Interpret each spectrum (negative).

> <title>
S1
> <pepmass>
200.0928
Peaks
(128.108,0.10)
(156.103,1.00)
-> C9H14NO4-; most likely C9H15NO4 as [M-H]-. No structure assigned.
Assigned peaks: 128.108 C7H14NO-; 156.103 C8H14NO2-
Ranked candidates for C9H15NO4 [M-H]-: 4-methyl-2-(2-oxopropanoylamino)pentanoic acid, CC(=O)C(=O)NC(CC(C)C)C(=O)O, p=0.10; none of these, p=0.90

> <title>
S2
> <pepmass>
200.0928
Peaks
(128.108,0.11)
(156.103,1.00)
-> C9H14NO4-; most likely C9H15NO4 as [M-H]-. No structure assigned.
Assigned peaks: 128.108 C7H14NO-; 156.103 C8H14NO2-
Ranked candidates for C9H15NO4 [M-H]-: 4-methyl-2-(2-oxopropanoylamino)pentanoic acid, CC(=O)C(=O)NC(CC(C)C)C(=O)O, p=0.10; none of these, p=0.90

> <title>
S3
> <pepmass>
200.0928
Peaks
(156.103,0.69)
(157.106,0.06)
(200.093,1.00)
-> C9H14NO4-; most likely C9H15NO4 as [M-H]-. No structure assigned.
Assigned peaks: 156.103 C8H14NO2-; 200.093 C9H14NO4- (precursor)

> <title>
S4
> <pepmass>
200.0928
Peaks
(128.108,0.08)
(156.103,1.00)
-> C9H14NO4-; most likely C9H15NO4 as [M-H]-. No structure assigned.
Assigned peaks: 128.108 C7H14NO-; 156.103 C8H14NO2-
Ranked candidates for C9H15NO4 [M-H]-: 4-methyl-2-(2-oxopropanoylamino)pentanoic acid, CC(=O)C(=O)NC(CC(C)C)C(=O)O, p=0.10; none of these, p=0.90

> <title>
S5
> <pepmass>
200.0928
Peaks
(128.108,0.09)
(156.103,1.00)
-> C9H14NO4-; most likely C9H15NO4 as [M-H]-. No structure assigned.
Assigned peaks: 128.108 C7H14NO-; 156.103 C8H14NO2-
Ranked candidates for C9H15NO4 [M-H]-: 4-methyl-2-(2-oxopropanoylamino)pentanoic acid, CC(=O)C(=O)NC(CC(C)C)C(=O)O, p=0.10; none of these, p=0.90

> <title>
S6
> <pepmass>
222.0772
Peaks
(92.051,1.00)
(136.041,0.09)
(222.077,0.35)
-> C11H12NO4-; most likely C11H13NO4 as [M-H]-. No structure assigned.
Assigned peaks: 92.051 C6H6N-; 136.041 C7H6NO2-; 222.077 C11H12NO4- (precursor)

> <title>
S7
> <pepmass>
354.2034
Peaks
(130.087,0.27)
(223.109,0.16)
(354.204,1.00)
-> Ion formula probably C17H28N3O5-.
Assigned peaks: 130.087 C6H12NO2-; 223.109 C11H15N2O3-; 354.204 C17H28N3O5- (precursor)

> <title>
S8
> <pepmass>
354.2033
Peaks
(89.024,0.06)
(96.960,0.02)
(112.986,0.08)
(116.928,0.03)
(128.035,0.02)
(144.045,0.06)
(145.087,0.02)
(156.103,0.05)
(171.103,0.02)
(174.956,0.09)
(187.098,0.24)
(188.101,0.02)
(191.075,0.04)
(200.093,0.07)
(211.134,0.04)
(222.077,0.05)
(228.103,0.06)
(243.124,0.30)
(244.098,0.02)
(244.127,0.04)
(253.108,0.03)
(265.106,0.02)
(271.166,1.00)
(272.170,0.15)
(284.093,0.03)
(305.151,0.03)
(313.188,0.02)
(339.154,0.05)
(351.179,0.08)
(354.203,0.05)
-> C17H28N3O5-; most likely C17H29N3O5 as [M-H]-. No structure assigned. A better scan would help confirm this.
Assigned peaks: 89.024 C3H5O3-; 144.045 C9H6NO-; 156.103 C8H14NO2-; 187.098 C9H15O4-; 200.093 C9H14NO4-; 211.134 C12H19O3-; 222.077 C11H12NO4-; 228.103 C14H14NO2-; 243.124 C12H19O5-; 271.166 C13H23N2O4-; 354.203 C17H28N3O5- (precursor)

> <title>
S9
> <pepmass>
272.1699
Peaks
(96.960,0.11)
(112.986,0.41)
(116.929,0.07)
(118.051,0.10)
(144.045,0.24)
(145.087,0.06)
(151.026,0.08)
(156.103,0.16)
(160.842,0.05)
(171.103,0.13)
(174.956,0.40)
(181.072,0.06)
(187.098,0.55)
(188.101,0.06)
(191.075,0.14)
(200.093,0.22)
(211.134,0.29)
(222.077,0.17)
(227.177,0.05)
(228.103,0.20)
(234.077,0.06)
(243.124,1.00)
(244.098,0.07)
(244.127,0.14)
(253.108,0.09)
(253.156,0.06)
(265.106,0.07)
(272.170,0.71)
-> The ion is C13H23N2O4-. What was isolated is the M+1 isotope of that ion.

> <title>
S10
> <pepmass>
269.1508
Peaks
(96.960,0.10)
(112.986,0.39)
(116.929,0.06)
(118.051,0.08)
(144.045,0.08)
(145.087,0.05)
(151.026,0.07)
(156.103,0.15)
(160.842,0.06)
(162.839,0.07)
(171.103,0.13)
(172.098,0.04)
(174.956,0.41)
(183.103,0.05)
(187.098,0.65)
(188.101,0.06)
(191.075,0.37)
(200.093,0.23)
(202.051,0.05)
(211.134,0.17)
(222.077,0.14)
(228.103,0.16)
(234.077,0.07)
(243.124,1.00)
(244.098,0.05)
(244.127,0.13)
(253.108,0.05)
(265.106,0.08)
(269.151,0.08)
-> Low-mass fragments fit 171.103 C9H15O3-, 156.103 C8H14NO2-, 145.087 C7H13O3-, 118.051 C4H8NO3-.

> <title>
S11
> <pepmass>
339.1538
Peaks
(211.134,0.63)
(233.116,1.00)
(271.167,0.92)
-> The ion is C14H24N2NaO6-. Another ion of the same compound would help confirm this.
Assigned peaks: 211.134 C12H19O3-; 233.116 C12H18NaO3-; 271.167 C13H23N2O4-

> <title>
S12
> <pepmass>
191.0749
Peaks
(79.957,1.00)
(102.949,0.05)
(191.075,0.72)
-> C8H15O3S-; most likely C8H16O3S as [M-H]-. No structure assigned. Likely class: Organic sulfonic acids and derivatives.
Ranked candidates for C8H16O3S [M-H]-: oct-2-ene-1-sulfonic acid, CCCCCC=CCS(=O)(=O)O, p=0.16; 2-cyclohexylethanesulfonic acid, O=S(=O)(O)CCC1CCCCC1, p=0.03; none of these, p=0.81

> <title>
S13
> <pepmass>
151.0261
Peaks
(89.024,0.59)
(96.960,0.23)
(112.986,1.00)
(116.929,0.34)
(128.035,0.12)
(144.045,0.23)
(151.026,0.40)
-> Low-mass fragments fit 128.035 C5H6NO3-, 89.024 C3H5O3-.

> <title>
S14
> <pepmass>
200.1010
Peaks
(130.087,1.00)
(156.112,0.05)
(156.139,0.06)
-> The ion is C10H15O4-. What was isolated is the M+1 isotope of that ion.

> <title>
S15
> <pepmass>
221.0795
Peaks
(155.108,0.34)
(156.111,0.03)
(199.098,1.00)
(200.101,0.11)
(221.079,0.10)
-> The ion is C10H14NaO4-. Another ion of the same compound would help confirm this. Much of the strong signal is not assigned to this ion.
